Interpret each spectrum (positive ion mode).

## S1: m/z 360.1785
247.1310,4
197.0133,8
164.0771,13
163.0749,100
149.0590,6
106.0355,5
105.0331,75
[M+NH4]+ of C20H22O5; best candidate, uncertain: Di(propylene glycol) dibenzoate, CC(COCC(C)OC(=O)c1ccccc1)OC(=O)c1ccccc1. Class: Benzene and substituted derivatives. tR 2.7 min.
Peaks: 105.0331 C7H5O+; 149.0590 C9H9O2+; 163.0749 C10H11O2+; 247.1310 C15H19O3+
Structure candidates for C20H22O5 [M+NH4]+, most likely first: Di(propylene glycol) dibenzoate, CC(COCC(C)OC(=O)c1ccccc1)OC(=O)c1ccccc1 63%; 2-(2-benzoyloxypropoxy)propyl benzoate, CC(COC(=O)c1ccccc1)OCC(C)OC(=O)c1ccccc1 14%; 2-(1-benzoyloxypropan-2-yloxy)propyl benzoate, CC(COC(=O)c1ccccc1)OC(C)COC(=O)c1ccccc1 6%; 3-(3-benzoyloxypropoxy)propyl benzoate, O=C(OCCCOCCCOC(=O)c1ccccc1)c1ccccc1 4%; something else 13%

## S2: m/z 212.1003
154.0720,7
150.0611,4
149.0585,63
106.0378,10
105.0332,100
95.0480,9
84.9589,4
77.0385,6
[M+H]+ of C11H14O4; best candidate, uncertain: 2-(2-Hydroxyethoxy)ethyl benzoate, O=C(OCCOCCO)c1ccccc1. Class: Benzene and substituted derivatives. What was isolated is the M+1 isotope of that ion. tR 2.7 min.

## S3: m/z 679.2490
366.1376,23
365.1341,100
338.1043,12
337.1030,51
Candidate ion formulas, none certain: C29H43O18+, score 0.19. tR 2.8 min.

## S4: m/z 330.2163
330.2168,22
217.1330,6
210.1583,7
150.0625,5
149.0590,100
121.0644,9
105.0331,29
Candidate ion formulas, none certain: C19H28N3O2+, score 0.14. tR 2.8 min.

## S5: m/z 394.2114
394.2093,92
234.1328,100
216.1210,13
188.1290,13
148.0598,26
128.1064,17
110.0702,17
Ion formula probably C23H28N3O3+. A better scan would help confirm this. tR 2.9 min.

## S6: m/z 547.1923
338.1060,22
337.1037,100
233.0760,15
Candidate ion formulas, none certain: C26H31N2O11+, score 0.11. tR 2.9 min.

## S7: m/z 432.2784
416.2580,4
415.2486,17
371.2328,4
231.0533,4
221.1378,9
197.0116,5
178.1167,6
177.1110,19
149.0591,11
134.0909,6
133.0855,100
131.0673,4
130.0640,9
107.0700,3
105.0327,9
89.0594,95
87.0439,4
[M+NH4]+ of C18H38O10, probably Nonaethylene glycol, OCCOCCOCCOCCOCCOCCOCCOCCOCCO. Class: Organooxygen compounds. tR 3.0 min.
Peaks: 87.0439 C4H7O2+; 89.0594 C4H9O2+ (piece *CCOCCO); 105.0327 C7H5O+; 133.0855 C6H13O3+ (piece *CCOCCOCCO); 149.0591 C9H9O2+; 177.1110 C8H17O4+ (piece *CCOCCOCCOCCO); 221.1378 C10H21O5+ (piece *CCOCCOCCOCCOCCO); 415.2486 C18H39O10+
Structure candidates for C18H38O10 [M+NH4]+, most likely first: Nonaethylene glycol, OCCOCCOCCOCCOCCOCCOCCOCCOCCO 86%; something else 14%

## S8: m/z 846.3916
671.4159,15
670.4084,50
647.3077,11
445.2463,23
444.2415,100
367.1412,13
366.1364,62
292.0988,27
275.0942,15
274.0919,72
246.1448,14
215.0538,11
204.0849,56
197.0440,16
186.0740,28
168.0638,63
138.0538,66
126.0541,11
Ion formula probably C43H60NO16+. tR 3.1 min.
Peaks: 126.0541 C6H8NO2+; 138.0538 C7H8NO2+; 168.0638 C8H10NO3+; 186.0740 C8H12NO4+; 197.0440 C9H9O5+; 204.0849 C8H14NO5+; 215.0538 C9H11O6+; 274.0919 C11H16NO7+; 647.3077 C34H47O12+

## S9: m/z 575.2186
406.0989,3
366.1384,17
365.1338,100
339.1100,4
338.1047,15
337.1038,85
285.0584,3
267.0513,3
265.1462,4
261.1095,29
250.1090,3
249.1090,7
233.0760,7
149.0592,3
Ion formula probably C31H36NaO9+. A better scan would help confirm this. tR 3.3 min.
Peaks: 233.0760 C11H14NaO4+

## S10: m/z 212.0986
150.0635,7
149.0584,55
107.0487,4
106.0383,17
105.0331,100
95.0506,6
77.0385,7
[M+H]+ of C11H14O4; best candidate, uncertain: 2-(2-Hydroxyethoxy)ethyl benzoate, O=C(OCCOCCO)c1ccccc1. What was isolated is the M+1 isotope of that ion. tR 3.3 min.

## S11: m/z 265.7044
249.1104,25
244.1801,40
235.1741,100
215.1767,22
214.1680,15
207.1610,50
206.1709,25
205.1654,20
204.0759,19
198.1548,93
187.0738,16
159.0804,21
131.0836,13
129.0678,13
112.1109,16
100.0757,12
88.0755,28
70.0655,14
No annotation. tR 3.3 min.

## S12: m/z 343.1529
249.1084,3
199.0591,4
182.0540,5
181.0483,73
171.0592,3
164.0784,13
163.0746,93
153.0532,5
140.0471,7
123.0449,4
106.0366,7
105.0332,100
Likely Di(propylene glycol) dibenzoate, CC(COCC(C)OC(=O)c1ccccc1)OC(=O)c1ccccc1 or a close isomer (C20H22O5, [M+H]+). Class: Benzene and substituted derivatives. A better scan would help confirm this. tR 3.3 min.
Peaks: 105.0332 C7H5O+; 153.0532 C8H9O3+; 163.0746 C10H11O2+; 181.0483 C9H9O4+
Structure candidates for C20H22O5 [M+H]+, most likely first: Di(propylene glycol) dibenzoate, CC(COCC(C)OC(=O)c1ccccc1)OC(=O)c1ccccc1 33%; 3-(3-benzoyloxypropoxy)propyl benzoate, O=C(OCCCOCCCOC(=O)c1ccccc1)c1ccccc1 13%; 2-(2-benzoyloxypropoxy)propyl benzoate, CC(COC(=O)c1ccccc1)OCC(C)OC(=O)c1ccccc1 13%; 2-(1-benzoyloxypropan-2-yloxy)propyl benzoate, CC(COC(=O)c1ccccc1)OC(C)COC(=O)c1ccccc1 3%; something else 38%

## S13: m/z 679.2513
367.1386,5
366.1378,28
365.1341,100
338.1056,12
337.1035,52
Ion formula probably C38H40NaO10+. This ion alone may not settle the call. tR 3.3 min.

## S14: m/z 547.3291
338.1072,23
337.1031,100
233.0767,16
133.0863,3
Ion formula probably C24H51O13+. A better scan would help confirm this. Much of the strong signal is not assigned to this ion. tR 3.3 min.

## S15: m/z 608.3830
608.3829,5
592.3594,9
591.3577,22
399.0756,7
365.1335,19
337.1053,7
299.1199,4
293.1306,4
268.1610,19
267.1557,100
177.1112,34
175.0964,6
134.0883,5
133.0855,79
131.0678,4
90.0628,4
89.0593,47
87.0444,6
[M+NH4]+ of C26H54O14, probably HO-PEG13-OH, OCCOCCOCCOCCOCCOCCOCCOCCOCCOCCOCCOCCOCCO. Class: Organooxygen compounds. tR 3.4 min.
Peaks: 87.0444 C4H7O2+; 89.0593 C4H9O2+ (piece *CCOCCO); 133.0855 C6H13O3+ (piece *CCOCCOCCO); 175.0964 C8H15O4+; 177.1112 C8H17O4+ (piece *CCOCCOCCOCCO); 267.1557 C15H23O4+; 591.3577 C26H55O14+; 608.3829 precursor
Structure candidates for C26H54O14 [M+NH4]+, most likely first: HO-PEG13-OH, OCCOCCOCCOCCOCCOCCOCCOCCOCCOCCOCCOCCOCCO 72%; something else 28%

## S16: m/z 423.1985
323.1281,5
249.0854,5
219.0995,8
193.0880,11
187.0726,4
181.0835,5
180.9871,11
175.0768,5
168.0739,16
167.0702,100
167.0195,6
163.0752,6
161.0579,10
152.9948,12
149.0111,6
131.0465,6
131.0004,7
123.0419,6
[M+H]+ of C22H30O8; best candidate, uncertain: 5,5'-Dimethoxysecoisolariciresinol, COc1cc(CC(CO)C(CO)Cc2cc(OC)c(O)c(OC)c2)cc(OC)c1O. Class: Dibenzylbutane lignans. tR 3.5 min.
Peaks: 123.0419 C7H7O2+; 161.0579 C10H9O2+; 163.0752 C10H11O2+; 167.0195 C4H7O7+; 167.0702 C9H11O3+; 175.0768 C11H11O2+; 181.0835 C10H13O3+; 219.0995 C13H15O3+; 323.1281 C20H19O4+
Structure candidates for C22H30O8 [M+H]+, most likely first: 5,5'-Dimethoxysecoisolariciresinol, COc1cc(CC(CO)C(CO)Cc2cc(OC)c(O)c(OC)c2)cc(OC)c1O 51%; COc1cc(CC(O)C(O)CC(O)CCc2cc(OC)c(O)c(OC)c2)ccc1O 4%; something else 45%

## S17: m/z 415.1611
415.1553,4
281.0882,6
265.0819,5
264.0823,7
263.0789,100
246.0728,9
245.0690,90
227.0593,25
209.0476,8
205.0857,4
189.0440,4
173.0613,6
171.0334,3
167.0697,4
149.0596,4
Ion formula probably C19H27O10+. Possibly formed in the source. Much of the strong signal is not assigned to this ion. tR 3.5 min.

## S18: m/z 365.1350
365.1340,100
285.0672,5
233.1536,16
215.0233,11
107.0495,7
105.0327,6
Ion formula probably C20H22NaO5+. A better scan would help confirm this. tR 3.6 min.

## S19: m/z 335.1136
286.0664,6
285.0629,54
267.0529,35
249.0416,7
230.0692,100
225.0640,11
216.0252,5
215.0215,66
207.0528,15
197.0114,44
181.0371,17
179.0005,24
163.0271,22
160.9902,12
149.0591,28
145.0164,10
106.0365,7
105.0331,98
Likely metal adduct ion. tR 3.7 min.

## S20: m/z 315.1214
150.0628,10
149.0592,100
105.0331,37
[M+H]+ of C18H18O5, probably Diethylene glycol dibenzoate, O=C(OCCOCCOC(=O)c1ccccc1)c1ccccc1. A better scan would help confirm this. tR 3.8 min.
Peaks: 105.0331 C7H5O+ benzoyl; 149.0592 C9H9O2+ (piece *CCOC(=O)c1ccccc1)
Structure candidates for C18H18O5 [M+H]+, most likely first: Diethylene glycol dibenzoate, O=C(OCCOCCOC(=O)c1ccccc1)c1ccccc1 71%; something else 29%

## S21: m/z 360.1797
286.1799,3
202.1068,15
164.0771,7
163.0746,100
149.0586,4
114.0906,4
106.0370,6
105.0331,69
[M+NH4]+ of C20H22O5; best candidate, uncertain: Di(propylene glycol) dibenzoate, CC(COCC(C)OC(=O)c1ccccc1)OC(=O)c1ccccc1. Class: Benzene and substituted derivatives. tR 3.8 min.
Peaks: 105.0331 C7H5O+; 149.0586 C9H9O2+; 163.0746 C10H11O2+; 202.1068 C9H16NO4+
Structure candidates for C20H22O5 [M+NH4]+, most likely first: Di(propylene glycol) dibenzoate, CC(COCC(C)OC(=O)c1ccccc1)OC(=O)c1ccccc1 62%; 2-(2-benzoyloxypropoxy)propyl benzoate, CC(COC(=O)c1ccccc1)OCC(C)OC(=O)c1ccccc1 14%; 2-(1-benzoyloxypropan-2-yloxy)propyl benzoate, CC(COC(=O)c1ccccc1)OC(C)COC(=O)c1ccccc1 6%; 3-(3-benzoyloxypropoxy)propyl benzoate, O=C(OCCCOCCCOC(=O)c1ccccc1)c1ccccc1 4%; something else 14%

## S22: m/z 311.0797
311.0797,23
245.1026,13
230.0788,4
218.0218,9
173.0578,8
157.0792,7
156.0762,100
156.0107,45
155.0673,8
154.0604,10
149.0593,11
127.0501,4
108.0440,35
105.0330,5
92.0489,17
[M+H]+ of C12H14N4O4S, probably Sulfadimethoxine, COc1cc(NS(=O)(=O)c2ccc(N)cc2)nc(OC)n1. Class: Benzene and substituted derivatives. tR 3.8 min.
Peaks: 92.0489 C6H6N+ (piece *c1ccc(N)cc1); 105.0330 C7H5O+; 108.0440 C6H6NO+; 149.0593 C9H9O2+; 154.0604 C6H8N3O2+ (piece *Nc1cc(OC)nc(OC)n1); 156.0107 C6H6NO2S+ (piece *S(=O)(=O)c1ccc(N)cc1); 156.0762 C6H10N3O2+ (piece *Nc1cc(OC)nc(OC)n1); 218.0218 C6H8N3O4S+ (piece *S(=O)(=O)Nc1cc(OC)nc(OC)n1); 245.1026 C12H13N4O2+; 311.0797 precursor
Structure candidates for C12H14N4O4S [M+H]+, most likely first: Sulfadimethoxine, COc1cc(NS(=O)(=O)c2ccc(N)cc2)nc(OC)n1 79%; sulphamoprine, COc1cc(OC)nc(NS(=O)(=O)c2ccc(N)cc2)n1 9%; Sulfadoxine, COc1ncnc(NS(=O)(=O)c2ccc(N)cc2)c1OC 5%; something else 7%

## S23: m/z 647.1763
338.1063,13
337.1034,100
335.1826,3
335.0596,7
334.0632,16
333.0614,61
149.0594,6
Candidate ion formulas, none certain: C34H31O13+, score 0.16; C27H35O18+, score 0.08. tR 3.9 min.

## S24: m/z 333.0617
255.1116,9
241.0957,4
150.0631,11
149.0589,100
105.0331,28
[M+Na]+ of C12H14N4O4S, probably Sulfadimethoxine, COc1cc(NS(=O)(=O)c2ccc(N)cc2)nc(OC)n1. Class: Benzene and substituted derivatives. This ion alone may not settle the call. tR 3.9 min.
Peaks: 105.0331 C7H5O+; 149.0589 C9H9O2+

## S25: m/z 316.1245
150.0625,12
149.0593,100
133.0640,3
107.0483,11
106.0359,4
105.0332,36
[M+H]+ of C18H18O5, probably Diethylene glycol dibenzoate, O=C(OCCOCCOC(=O)c1ccccc1)c1ccccc1. What was isolated is the M+1 isotope of that ion. tR 3.9 min.

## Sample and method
Source: Homo sapiens
MS platform: maXis
Preparation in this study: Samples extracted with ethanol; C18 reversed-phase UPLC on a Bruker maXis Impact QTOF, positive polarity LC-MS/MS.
Sample: clinical group: healthy late preterm infant; method: C18 RP-UPLC maXis Impact positive mode; material: feces
Accession: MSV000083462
